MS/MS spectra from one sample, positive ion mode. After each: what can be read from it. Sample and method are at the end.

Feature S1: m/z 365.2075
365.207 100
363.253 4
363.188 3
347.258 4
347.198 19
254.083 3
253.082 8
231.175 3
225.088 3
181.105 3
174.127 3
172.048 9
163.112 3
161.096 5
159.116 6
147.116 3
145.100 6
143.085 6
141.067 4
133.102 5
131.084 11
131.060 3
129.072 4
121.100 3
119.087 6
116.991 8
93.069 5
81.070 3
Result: Low-mass fragments fit 174.127 C12H16N+, 159.116 C12H15+, 147.116 C11H15+, 143.085 C11H11+, 133.102 C10H13+, 131.060 C8H7N2+, 121.100 C9H13+, 93.069 C7H9+, 81.070 C6H9+. No confident formula. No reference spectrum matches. Observed at 414 s.

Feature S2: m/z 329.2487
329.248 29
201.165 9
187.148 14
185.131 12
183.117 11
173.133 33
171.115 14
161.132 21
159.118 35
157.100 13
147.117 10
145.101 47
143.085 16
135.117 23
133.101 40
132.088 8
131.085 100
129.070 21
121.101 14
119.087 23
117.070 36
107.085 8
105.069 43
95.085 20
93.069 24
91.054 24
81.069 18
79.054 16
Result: Probably FA 22:5;O, C22H34O3, as [M+H-H2O]+. Estimated probability 0.82. Observed at 420 s.
Peak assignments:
- 79.054 = C6H7+
- 81.069 = C6H9+
- 91.054 = C7H7+
- 95.085 = C7H11+
- 105.069 = C8H9+
- 107.085 = C8H11+
- 117.070 = C9H9+
- 121.101 = C9H13+
- 129.070 = C10H9+
- 131.085 = C10H11+ loss of C12H22O2
- 133.101 = C10H13+ loss of C12H20O2
- 135.117 = C10H15+ loss of C12H18O2
- 143.085 = C11H11+ loss of C11H22O2
- 145.101 = C11H13+ loss of C11H20O2
- 147.117 = C11H15+ loss of C11H18O2
- 161.132 = C12H17+ loss of C10H16O2
- 173.133 = C13H17+ loss of C9H16O2
- 183.117 = C14H15+ loss of C8H18O2
- 187.148 = C14H19+ loss of C8H14O2
- 329.248 = C22H33O2+ (precursor)

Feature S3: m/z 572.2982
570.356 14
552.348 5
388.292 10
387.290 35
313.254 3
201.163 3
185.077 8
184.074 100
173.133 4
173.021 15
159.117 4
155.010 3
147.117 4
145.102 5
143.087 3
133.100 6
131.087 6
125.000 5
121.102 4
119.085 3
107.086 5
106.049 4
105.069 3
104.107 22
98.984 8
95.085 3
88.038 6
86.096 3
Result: A weak lead: LPS 22:5, C28H46NO9P, [M+H]+. Estimated probability 0.55. Observed at 399 s.
Peak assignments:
- 88.038 = C3H6NO2+
- 98.984 = H4O4P+
- 104.107 = C5H14NO+
- 106.049 = C3H8NO3+
- 107.086 = C8H11+
- 121.102 = C9H13+
- 125.000 = C2H6O4P+
- 133.100 = C10H13+
- 147.117 = C11H15+
- 159.117 = C12H15+
- 173.021 = C3H10O6P+
- 184.074 = C5H15NO4P+
- 387.290 = C25H39O3+ loss of C3H8NO6P

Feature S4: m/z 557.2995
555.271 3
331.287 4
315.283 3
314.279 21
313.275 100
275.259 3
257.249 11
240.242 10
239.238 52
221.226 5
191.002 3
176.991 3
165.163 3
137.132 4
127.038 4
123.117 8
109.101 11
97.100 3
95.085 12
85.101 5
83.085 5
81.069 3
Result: A weak lead: SQMG 16:0, C25H48O11S, [M+H]+. Estimated probability 0.66. Observed at 431 s.
Peak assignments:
- 83.085 = C6H11+
- 85.101 = C6H13+
- 95.085 = C7H11+
- 109.101 = C8H13+
- 123.117 = C9H15+
- 137.132 = C10H17+
- 221.226 = C16H29+
- 239.238 = C16H31O+
- 313.275 = C19H37O3+

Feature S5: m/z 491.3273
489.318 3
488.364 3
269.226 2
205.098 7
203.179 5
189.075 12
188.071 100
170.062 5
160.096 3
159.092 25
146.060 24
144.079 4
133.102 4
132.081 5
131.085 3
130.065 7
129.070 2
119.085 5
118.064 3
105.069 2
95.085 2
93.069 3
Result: A weak lead: FA 20:4 amide of tryptophan, C31H42N2O3, [M+H]+. Estimated probability 0.57. Observed at 470 s.
Peak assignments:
- 119.085 = C9H11+
- 130.065 = C9H8N+
- 132.081 = C9H10N+
- 146.060 = C9H8NO+
- 159.092 = C10H11N2+
- 188.071 = C11H10NO2+
- 203.179 = C15H23+
- 205.098 = C11H13N2O2+

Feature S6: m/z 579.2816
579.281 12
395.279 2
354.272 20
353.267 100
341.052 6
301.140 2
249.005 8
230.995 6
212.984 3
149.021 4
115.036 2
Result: Probably SQMG 16:0, C25H48O11S, as [M+Na]+. Estimated probability 0.75. Observed at 430 s.
Peak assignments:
- 230.995 = C8H7O6S+
- 579.281 = C25H48NaO11S+ (precursor)

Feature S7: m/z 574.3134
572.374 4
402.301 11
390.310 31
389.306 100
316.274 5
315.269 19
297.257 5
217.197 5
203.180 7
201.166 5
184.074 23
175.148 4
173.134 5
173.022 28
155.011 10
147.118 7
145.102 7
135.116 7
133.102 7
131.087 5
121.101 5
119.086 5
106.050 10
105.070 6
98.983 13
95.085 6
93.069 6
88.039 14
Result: A weak lead: LPS 22:4, C28H48NO9P, [M+H]+. Estimated probability 0.60. Observed at 416 s.
Peak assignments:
- 88.039 = C3H6NO2+
- 93.069 = C7H9+
- 95.085 = C7H11+
- 98.983 = H4O4P+
- 105.070 = C8H9+
- 106.050 = C3H8NO3+
- 119.086 = C9H11+
- 121.101 = C9H13+
- 133.102 = C10H13+
- 135.116 = C10H15+
- 145.102 = C11H13+
- 155.011 = C3H8O5P+
- 173.022 = C3H10O6P+
- 175.148 = C13H19+
- 184.074 = C5H15NO4P+
- 203.180 = C15H23+
- 297.257 = C22H33+
- 315.269 = C22H35O+
- 389.306 = C25H41O3+ loss of C3H8NO6P
- 402.301 = C25H40NO3+ loss of C3H9O6P

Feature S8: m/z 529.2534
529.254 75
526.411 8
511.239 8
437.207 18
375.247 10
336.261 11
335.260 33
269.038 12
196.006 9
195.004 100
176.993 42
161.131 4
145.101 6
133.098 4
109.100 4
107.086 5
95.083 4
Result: A weak lead: LPG 18:3, C24H43O9P, [M+Na]+. Estimated probability 0.53. Observed at 399 s.
Peak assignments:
- 107.086 = C8H11+
- 109.100 = C8H13+
- 145.101 = C11H13+
- 335.260 = C21H35O3+ loss of C3H8NaO6P
- 529.254 = C24H43NaO9P+ (precursor)

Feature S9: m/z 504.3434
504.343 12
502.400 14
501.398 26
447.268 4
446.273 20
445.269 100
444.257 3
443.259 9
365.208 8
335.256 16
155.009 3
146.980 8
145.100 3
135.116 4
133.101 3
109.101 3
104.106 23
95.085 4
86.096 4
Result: A weak lead: LPC O-16:0, C24H52NO6P, [M+Na]+. Estimated probability 0.55. Observed at 404 s.
Peak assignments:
- 95.085 = C7H11+
- 104.106 = C5H14NO+
- 445.269 = C21H43NaO6P+ loss of C3H9N
- 504.343 = C24H52NNaO6P+ (precursor)

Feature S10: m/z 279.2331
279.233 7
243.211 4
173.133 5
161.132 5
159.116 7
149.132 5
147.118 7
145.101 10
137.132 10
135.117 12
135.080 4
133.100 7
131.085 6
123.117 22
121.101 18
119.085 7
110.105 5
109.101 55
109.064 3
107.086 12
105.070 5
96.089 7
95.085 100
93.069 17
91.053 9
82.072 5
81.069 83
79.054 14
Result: Probably FA 18:3, C18H30O2, as [M+H]+. Estimated probability 0.83. Observed at 463 s.
Peak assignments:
- 79.054 = C6H7+
- 81.069 = C6H9+ loss of C12H22O2
- 91.053 = C7H7+ loss of C11H24O2
- 93.069 = C7H9+ loss of C11H22O2
- 95.085 = C7H11+ loss of C11H20O2
- 105.070 = C8H9+ loss of C10H22O2
- 107.086 = C8H11+ loss of C10H20O2
- 109.101 = C8H13+ loss of C10H18O2
- 119.085 = C9H11+ loss of C9H20O2
- 121.101 = C9H13+ loss of C9H18O2
- 123.117 = C9H15+ loss of C9H16O2
- 131.085 = C10H11+ loss of C8H20O2
- 133.100 = C10H13+ loss of C8H18O2
- 135.080 = C9H11O+ loss of C9H20O
- 135.117 = C10H15+ loss of C8H16O2
- 137.132 = C10H17+ loss of C8H14O2
- 145.101 = C11H13+ loss of C7H18O2
- 149.132 = C11H17+ loss of C7H14O2
- 161.132 = C12H17+ loss of C6H14O2
- 279.233 = C18H31O2+ (precursor)

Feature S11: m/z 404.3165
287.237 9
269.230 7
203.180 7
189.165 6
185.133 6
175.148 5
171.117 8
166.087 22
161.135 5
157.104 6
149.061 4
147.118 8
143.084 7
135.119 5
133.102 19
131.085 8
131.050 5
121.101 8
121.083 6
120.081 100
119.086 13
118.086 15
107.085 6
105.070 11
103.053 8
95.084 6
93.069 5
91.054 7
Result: [M+H]+ of C25H41NO3; probably Phe-C16:0, CCCCCCCCCCCCCCCC(=O)NC(Cc1ccccc1)C(=O)O or a near isomer. Class: Carboxylic acids and derivatives. Estimated probability 0.80. Observed at 471 s.
Peak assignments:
- 91.054 = C7H7+
- 93.069 = C7H9+
- 105.070 = C8H9+
- 107.085 = C8H11+
- 118.086 = C5H12NO2+
- 119.086 = C9H11+
- 120.081 = C8H10N+
- 121.101 = C9H13+
- 131.050 = C9H7O+
- 131.085 = C10H11+
- 133.102 = C10H13+
- 147.118 = C11H15+
- 166.087 = C9H12NO2+
- 171.117 = C13H15+
- 175.148 = C13H19+
- 185.133 = C14H17+
- 189.165 = C14H21+
- 203.180 = C15H23+
- 287.237 = C20H31O+ loss of C5H11NO2
Structure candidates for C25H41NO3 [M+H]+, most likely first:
- Phe-C16:0, CCCCCCCCCCCCCCCC(=O)NC(Cc1ccccc1)C(=O)O, p=0.15
- other, p=0.85

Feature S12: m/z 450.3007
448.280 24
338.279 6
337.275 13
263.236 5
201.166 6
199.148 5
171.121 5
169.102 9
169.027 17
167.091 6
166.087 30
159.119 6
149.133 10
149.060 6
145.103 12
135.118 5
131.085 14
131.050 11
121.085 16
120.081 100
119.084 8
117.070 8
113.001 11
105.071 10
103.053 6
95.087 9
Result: A weak lead: FA 20:5 amide of phenylalanine, C29H39NO3, [M+H]+. Estimated probability 0.66. Observed at 465 s.
Peak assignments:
- 105.071 = C8H9+
- 117.070 = C9H9+
- 120.081 = C8H10N+
- 131.050 = C9H7O+
- 131.085 = C10H11+
- 149.060 = C9H9O2+
- 149.133 = C11H17+
- 166.087 = C9H12NO2+
- 169.102 = C13H13+
- 199.148 = C15H19+
- 263.236 = C18H31O+ loss of C11H9NO2

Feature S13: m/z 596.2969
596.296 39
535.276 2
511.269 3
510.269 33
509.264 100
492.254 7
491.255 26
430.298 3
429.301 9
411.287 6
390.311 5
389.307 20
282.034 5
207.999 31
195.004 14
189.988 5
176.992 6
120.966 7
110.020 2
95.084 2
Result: A weak lead: LPS 22:4, C28H48NO9P, [M+Na]+. Estimated probability 0.53. Observed at 417 s.
Peak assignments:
- 176.992 = C3H7NaO5P+
- 189.988 = C3H6NNaO5P+
- 195.004 = C3H9NaO6P+
- 207.999 = C3H8NNaO6P+
- 389.307 = C25H41O3+
- 429.301 = C27H41O4+ loss of CH7NNaO5P
- 596.296 = C28H48NNaO9P+ (precursor)

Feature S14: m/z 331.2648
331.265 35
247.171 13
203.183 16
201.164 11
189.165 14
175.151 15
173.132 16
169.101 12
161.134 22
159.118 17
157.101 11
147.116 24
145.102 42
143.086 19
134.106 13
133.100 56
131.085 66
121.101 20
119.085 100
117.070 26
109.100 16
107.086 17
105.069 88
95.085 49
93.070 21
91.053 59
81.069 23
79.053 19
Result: Ion C22H35O2+, likely [M+H]+ of C22H34O2; structure open. Estimated probability 0.80. Observed at 438 s.
Peak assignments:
- 79.053 = C6H7+
- 81.069 = C6H9+
- 91.053 = C7H7+
- 93.070 = C7H9+
- 95.085 = C7H11+
- 105.069 = C8H9+
- 107.086 = C8H11+
- 117.070 = C9H9+
- 119.085 = C9H11+
- 121.101 = C9H13+
- 131.085 = C10H11+
- 133.100 = C10H13+ loss of C12H22O2
- 143.086 = C11H11+ loss of C11H24O2
- 145.102 = C11H13+ loss of C11H22O2
- 147.116 = C11H15+ loss of C11H20O2
- 157.101 = C12H13+ loss of C10H22O2
- 159.118 = C12H15+ loss of C10H20O2
- 169.101 = C13H13+ loss of C9H22O2
- 173.132 = C13H17+ loss of C9H18O2
- 201.164 = C15H21+ loss of C7H14O2
- 331.265 = C22H35O2+ (precursor)

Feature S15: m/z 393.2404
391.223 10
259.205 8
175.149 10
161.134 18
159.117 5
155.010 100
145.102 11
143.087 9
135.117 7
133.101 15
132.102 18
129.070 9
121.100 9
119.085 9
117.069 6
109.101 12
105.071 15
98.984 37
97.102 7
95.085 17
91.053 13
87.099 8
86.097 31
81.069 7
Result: Low-mass fragments fit 159.117 C12H15+, 145.102 C11H13+, 135.117 C10H15+, 133.101 C10H13+, 132.102 C6H14NO2+, 129.070 C10H9+, 121.100 C9H13+, 119.085 C9H11+, 109.101 C8H13+, 105.071 C8H9+, 95.085 C7H11+, 91.053 C7H7+, 86.097 C5H12N+, 81.069 C6H9+. Often a marker: 86.097 (leucine or isoleucine immonium); isomers are possible. No confident formula. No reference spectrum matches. Observed at 447 s.

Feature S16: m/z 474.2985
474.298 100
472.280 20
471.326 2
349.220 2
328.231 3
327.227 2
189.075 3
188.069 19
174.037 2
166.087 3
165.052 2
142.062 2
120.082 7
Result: Best ion formula, uncertain: C29H41NNaO3+. Observed at 483 s.

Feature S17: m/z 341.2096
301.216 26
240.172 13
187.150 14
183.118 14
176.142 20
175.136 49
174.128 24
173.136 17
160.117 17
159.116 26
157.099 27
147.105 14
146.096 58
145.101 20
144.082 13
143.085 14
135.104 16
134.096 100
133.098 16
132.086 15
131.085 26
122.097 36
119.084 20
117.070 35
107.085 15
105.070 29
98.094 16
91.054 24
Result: The ion is C20H30NaO3+. A better scan would help confirm this. Some main peaks are unassigned, so the spectrum may be mixed. Observed at 397 s.

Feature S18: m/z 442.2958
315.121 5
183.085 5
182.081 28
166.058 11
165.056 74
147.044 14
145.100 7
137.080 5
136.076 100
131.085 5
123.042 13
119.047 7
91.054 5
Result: Best ion formula, uncertain: C27H40NO4+. The call may need more than this one scan. Estimated probability 0.76. Observed at 422 s.
Peak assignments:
- 91.054 = C7H7+
- 131.085 = C10H11+
- 136.076 = C8H10NO+
- 147.044 = C9H7O2+
- 165.056 = C9H9O3+
- 182.081 = C9H12NO3+
Structure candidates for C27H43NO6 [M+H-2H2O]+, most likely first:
- CC(CCC(=O)NC(CO)C(=O)O)C1CCC2=C3CCC4CC(O)CCC4(C)C3CC(O)C21C (in silico), p=0.11
- other, p=0.89

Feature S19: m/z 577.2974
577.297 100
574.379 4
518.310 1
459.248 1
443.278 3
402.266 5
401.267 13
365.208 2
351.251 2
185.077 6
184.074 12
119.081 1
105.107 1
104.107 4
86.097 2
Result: Low-mass fragments fit 119.081 C4H11N2O2+, 104.107 C5H14NO+, 86.097 C5H12N+. Often a marker: 104.107 (choline); isomers are possible. No confident formula. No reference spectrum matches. Observed at 406 s.

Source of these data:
Sample origin: Kyphosus vaigiensis
MS platform: maXis
Preparation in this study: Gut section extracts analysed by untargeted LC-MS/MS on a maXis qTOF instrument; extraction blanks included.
Material: gut (foregut or midgut)
Treatment: Sargassum diet
Setting: farmed
Title: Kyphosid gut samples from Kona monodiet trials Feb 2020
Keywords: fish, seaweed, digestion, metabolomics
